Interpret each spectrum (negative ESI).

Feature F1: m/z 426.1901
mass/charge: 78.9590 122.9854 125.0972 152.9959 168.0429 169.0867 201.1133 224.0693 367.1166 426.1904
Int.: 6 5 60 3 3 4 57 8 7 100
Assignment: A weak lead: LPC 9:1;O2, C17H34NO9P, [M-H]-.
Peaks: 426.1904 = precursor; 367.1166 = C14H24O9P- loss of C3H9N; 224.0693 = C7H15NO5P-; 201.1133 = C10H17O4-; 169.0867 = C9H13O3-; 168.0429 = C4H11NO4P-; 152.9959 = C3H6O5P-; 125.0972 = C8H13O-; 122.9854 = C2H4O4P-; 78.9590 = O3P-

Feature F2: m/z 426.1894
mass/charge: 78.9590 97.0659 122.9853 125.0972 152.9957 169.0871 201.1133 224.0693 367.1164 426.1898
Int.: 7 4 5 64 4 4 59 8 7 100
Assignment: A weak lead: LPC 9:1;O2, C17H34NO9P, [M-H]-.
Peaks: 426.1898 = precursor; 367.1164 = C14H24O9P- loss of C3H9N; 224.0693 = C7H15NO5P-; 201.1133 = C10H17O4-; 169.0871 = C9H13O3-; 152.9957 = C3H6O5P-; 125.0972 = C8H13O-; 122.9853 = C2H4O4P-; 97.0659 = C6H9O-; 78.9590 = O3P-

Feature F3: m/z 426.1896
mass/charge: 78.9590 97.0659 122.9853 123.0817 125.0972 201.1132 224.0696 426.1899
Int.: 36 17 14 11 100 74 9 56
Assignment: A weak lead: LPC 9:1;O2, C17H34NO9P, [M-H]-.
Peaks: 426.1899 = precursor; 224.0696 = C7H15NO5P-; 201.1132 = C10H17O4-; 125.0972 = C8H13O-; 123.0817 = C8H11O-; 122.9853 = C2H4O4P-; 97.0659 = C6H9O-; 78.9590 = O3P-

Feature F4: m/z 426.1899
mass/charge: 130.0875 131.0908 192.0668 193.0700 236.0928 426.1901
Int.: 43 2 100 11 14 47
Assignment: A weak lead: LPC 9:1;O2, C17H34NO9P, [M-H]-. This scan alone may not settle the call.
Peaks: 426.1901 = precursor; 192.0668 = C10H10NO3-; 130.0875 = C6H12NO2-

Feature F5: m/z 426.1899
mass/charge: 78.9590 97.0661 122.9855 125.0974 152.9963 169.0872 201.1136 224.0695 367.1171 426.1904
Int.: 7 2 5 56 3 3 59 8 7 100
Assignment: A weak lead: LPC 9:1;O2, C17H34NO9P, [M-H]-.
Peaks: 426.1904 = precursor; 367.1171 = C14H24O9P- loss of C3H9N; 224.0695 = C7H15NO5P-; 201.1136 = C10H17O4-; 169.0872 = C9H13O3-; 152.9963 = C3H6O5P-; 125.0974 = C8H13O-; 122.9855 = C2H4O4P-; 97.0661 = C6H9O-; 78.9590 = O3P-

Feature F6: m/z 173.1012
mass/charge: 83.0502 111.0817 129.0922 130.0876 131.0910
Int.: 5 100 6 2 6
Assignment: C8H14NO3-; most likely C8H15NO3 as [M-H]-. No structure assigned. The selected precursor is its M+1 isotope peak.

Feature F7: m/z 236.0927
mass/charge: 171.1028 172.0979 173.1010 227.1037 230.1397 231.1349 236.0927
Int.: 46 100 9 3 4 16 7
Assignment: Ion formula C12H14NO4-; adduct and structure open. This scan alone may not settle the call.

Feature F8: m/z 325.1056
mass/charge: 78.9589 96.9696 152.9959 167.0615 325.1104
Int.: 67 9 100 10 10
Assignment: C12H22O8P-; most likely C12H23O8P as [M-H]-. No structure assigned. Likely class: Glycerophospholipids.
Peaks: 152.9959 = C3H6O5P-; 96.9696 = H2O4P-; 78.9589 = O3P-

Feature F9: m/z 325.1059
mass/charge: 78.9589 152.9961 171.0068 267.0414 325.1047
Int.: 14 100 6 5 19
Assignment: C12H22O8P-; most likely C12H23O8P as [M-H]-. No structure assigned. Likely class: Glycerophospholipids.
Peaks: 325.1047 = precursor; 171.0068 = C3H8O6P-; 152.9961 = C3H6O5P-; 78.9589 = O3P-

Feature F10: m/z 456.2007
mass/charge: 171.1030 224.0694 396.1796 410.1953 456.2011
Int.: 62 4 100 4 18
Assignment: A weak lead: LPC 9:1;O, C17H34NO8P, [M+HCOO]-.
Peaks: 456.2011 = precursor; 396.1796 = C16H31NO8P- loss of C2H4O2; 224.0694 = C7H15NO5P-; 171.1030 = C9H15O3-

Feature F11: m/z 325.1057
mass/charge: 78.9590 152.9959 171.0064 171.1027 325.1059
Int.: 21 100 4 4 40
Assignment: C12H22O8P-; most likely C12H23O8P as [M-H]-. No structure assigned. Likely class: Glycerophospholipids.
Peaks: 325.1059 = precursor; 152.9959 = C3H6O5P-; 78.9590 = O3P-

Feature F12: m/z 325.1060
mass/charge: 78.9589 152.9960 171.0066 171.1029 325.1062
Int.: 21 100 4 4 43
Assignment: C12H22O8P-; most likely C12H23O8P as [M-H]-. No structure assigned. Likely class: Glycerophospholipids.
Peaks: 325.1062 = precursor; 171.0066 = C3H8O6P-; 152.9960 = C3H6O5P-; 78.9589 = O3P-

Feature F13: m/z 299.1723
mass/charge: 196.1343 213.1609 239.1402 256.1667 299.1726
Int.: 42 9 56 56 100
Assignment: C13H23N4O4-; most likely C13H24N4O4 as [M-H]-. No structure assigned.
Peaks: 299.1726 = precursor; 256.1667 = C12H22N3O3- loss of HNCO; 239.1402 = C12H19N2O3- loss of CH4N2O; 213.1609 = C11H21N2O2- loss of C2H2N2O2; 196.1343 = C11H18NO2-

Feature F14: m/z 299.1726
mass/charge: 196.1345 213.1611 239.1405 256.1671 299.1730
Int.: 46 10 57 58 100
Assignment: C13H23N4O4-; most likely C13H24N4O4 as [M-H]-. No structure assigned.
Peaks: 299.1730 = precursor; 256.1671 = C12H22N3O3- loss of HNCO; 239.1405 = C12H19N2O3- loss of CH4N2O; 213.1611 = C11H21N2O2- loss of C2H2N2O2; 196.1345 = C11H18NO2-

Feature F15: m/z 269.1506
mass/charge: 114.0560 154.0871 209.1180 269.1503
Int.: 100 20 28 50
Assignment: Best ion formula, uncertain: C13H21N2O4-.
Peaks: 269.1503 = precursor; 209.1180 = C12H17O3- loss of CH4N2O; 154.0871 = C8H12NO2-; 114.0560 = C5H8NO2-

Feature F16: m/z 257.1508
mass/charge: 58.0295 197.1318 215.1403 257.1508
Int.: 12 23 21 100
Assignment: Ion formula C12H21N2O4-; adduct and structure open.
Peaks: 257.1508 = precursor; 215.1403 = C10H19N2O3- loss of C2H2O; 58.0295 = C2H4NO-

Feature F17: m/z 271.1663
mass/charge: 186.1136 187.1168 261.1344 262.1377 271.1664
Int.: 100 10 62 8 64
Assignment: Best ion formula, uncertain: C13H23N2O4-.
Peaks: 271.1664 = precursor; 186.1136 = C9H16NO3- loss of C4H7NO

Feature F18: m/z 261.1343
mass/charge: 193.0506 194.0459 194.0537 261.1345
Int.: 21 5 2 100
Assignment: Ion formula C12H21O6-; adduct and structure open. This scan alone may not settle the call.

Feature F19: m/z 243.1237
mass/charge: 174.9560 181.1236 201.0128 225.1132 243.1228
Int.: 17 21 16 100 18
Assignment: C12H19O5-; most likely C12H20O5 as [M-H]-. No structure assigned.
Peaks: 243.1228 = precursor; 225.1132 = C12H17O4- loss of H2O; 181.1236 = C11H17O2- loss of CH2O3

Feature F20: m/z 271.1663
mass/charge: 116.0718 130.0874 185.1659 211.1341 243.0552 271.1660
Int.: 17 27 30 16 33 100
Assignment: C13H23N2O4-; most likely C13H24N2O4 as [M-H]-. No structure assigned.
Peaks: 271.1660 = precursor; 211.1341 = C12H19O3- loss of CH4N2O; 185.1659 = C10H21N2O- loss of C3H2O3; 130.0874 = C6H12NO2-; 116.0718 = C5H10NO2-
Ranked candidates for C13H24N2O4 [M-H]-: CC(=O)NC(C(=O)NC(CC(C)C)C(=O)O)C(C)C: 10%; CC(=O)NC(CC(C)C)C(=O)NC(C(=O)O)C(C)C: 7%; something else: 83%

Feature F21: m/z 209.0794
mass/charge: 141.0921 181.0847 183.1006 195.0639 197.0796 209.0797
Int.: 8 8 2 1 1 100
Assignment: [M+Na-2H]- of C9H16O4, probably Azelaic acid, O=C(O)CCCCCCCC(=O)O. Another ion of the same compound would help confirm this.
Peaks: 209.0797 = precursor; 195.0639 = C8H12NaO4- loss of CH2; 181.0847 = C8H14NaO3- loss of CO; 141.0921 = C8H13O2- loss of CHNaO2

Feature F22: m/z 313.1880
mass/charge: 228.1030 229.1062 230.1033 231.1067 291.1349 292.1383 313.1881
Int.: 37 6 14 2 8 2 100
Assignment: Ion formula C14H25N4O4-; adduct and structure open. This scan alone may not settle the call.

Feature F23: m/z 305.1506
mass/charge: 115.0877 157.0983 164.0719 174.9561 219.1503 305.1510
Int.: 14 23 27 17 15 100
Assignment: Likely Acetyl-valyl-phenylalanine, CC(=O)NC(C(=O)NC(Cc1ccccc1)C(=O)O)C(C)C or a close isomer (C16H22N2O4, [M-H]-). Likely class: Carboxylic acids and derivatives.
Peaks: 305.1510 = precursor; 219.1503 = C13H19N2O- loss of C3H2O3; 164.0719 = C9H10NO2-; 157.0983 = C7H13N2O2-; 115.0877 = C5H11N2O-
Ranked candidates for C16H22N2O4 [M-H]-: Acetyl-valyl-phenylalanine, CC(=O)NC(C(=O)NC(Cc1ccccc1)C(=O)O)C(C)C: 73%; something else: 27%

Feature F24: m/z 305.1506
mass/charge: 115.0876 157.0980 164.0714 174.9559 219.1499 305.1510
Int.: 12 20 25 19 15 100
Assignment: Likely Acetyl-valyl-phenylalanine, CC(=O)NC(C(=O)NC(Cc1ccccc1)C(=O)O)C(C)C or a close isomer (C16H22N2O4, [M-H]-). Likely class: Carboxylic acids and derivatives.
Peaks: 305.1510 = precursor; 219.1499 = C13H19N2O- loss of C3H2O3; 164.0714 = C9H10NO2-; 157.0980 = C7H13N2O2-; 115.0876 = C5H11N2O-
Ranked candidates for C16H22N2O4 [M-H]-: Acetyl-valyl-phenylalanine, CC(=O)NC(C(=O)NC(Cc1ccccc1)C(=O)O)C(C)C: 73%; something else: 27%

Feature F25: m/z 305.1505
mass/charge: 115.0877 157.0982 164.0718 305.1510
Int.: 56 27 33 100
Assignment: C16H21N2O4-; most likely C16H22N2O4 as [M-H]-. No structure assigned.
Peaks: 305.1510 = precursor; 164.0718 = C9H10NO2-; 157.0982 = C7H13N2O2-; 115.0877 = C5H11N2O-
Ranked candidates for C16H22N2O4 [M-H]-: Acetyl-valyl-phenylalanine, CC(=O)NC(C(=O)NC(Cc1ccccc1)C(=O)O)C(C)C: 10%; something else: 90%

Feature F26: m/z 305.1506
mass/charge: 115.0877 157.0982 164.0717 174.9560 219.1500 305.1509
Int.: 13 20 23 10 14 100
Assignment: Likely Acetyl-valyl-phenylalanine, CC(=O)NC(C(=O)NC(Cc1ccccc1)C(=O)O)C(C)C or a close isomer (C16H22N2O4, [M-H]-).
Peaks: 305.1509 = precursor; 219.1500 = C13H19N2O- loss of C3H2O3; 164.0717 = C9H10NO2-; 157.0982 = C7H13N2O2-; 115.0877 = C5H11N2O-
Ranked candidates for C16H22N2O4 [M-H]-: Acetyl-valyl-phenylalanine, CC(=O)NC(C(=O)NC(Cc1ccccc1)C(=O)O)C(C)C: 73%; something else: 27%

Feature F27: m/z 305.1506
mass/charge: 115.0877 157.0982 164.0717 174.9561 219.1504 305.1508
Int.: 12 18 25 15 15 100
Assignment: Likely Acetyl-valyl-phenylalanine, CC(=O)NC(C(=O)NC(Cc1ccccc1)C(=O)O)C(C)C or a close isomer (C16H22N2O4, [M-H]-).
Peaks: 305.1508 = precursor; 219.1504 = C13H19N2O- loss of C3H2O3; 164.0717 = C9H10NO2-; 157.0982 = C7H13N2O2-; 115.0877 = C5H11N2O-
Ranked candidates for C16H22N2O4 [M-H]-: Acetyl-valyl-phenylalanine, CC(=O)NC(C(=O)NC(Cc1ccccc1)C(=O)O)C(C)C: 73%; something else: 27%

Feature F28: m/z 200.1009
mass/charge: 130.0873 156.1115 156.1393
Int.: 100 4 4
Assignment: Ion formula C10H15O4-; adduct and structure open. The selected precursor is its M+1 isotope peak.

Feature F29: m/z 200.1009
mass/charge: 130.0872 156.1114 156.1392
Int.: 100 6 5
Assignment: Ion formula C10H15O4-; adduct and structure open. The selected precursor is its M+1 isotope peak.

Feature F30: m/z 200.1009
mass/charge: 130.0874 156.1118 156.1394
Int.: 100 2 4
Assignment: Ion formula C10H15O4-; adduct and structure open. The selected precursor is its M+1 isotope peak.
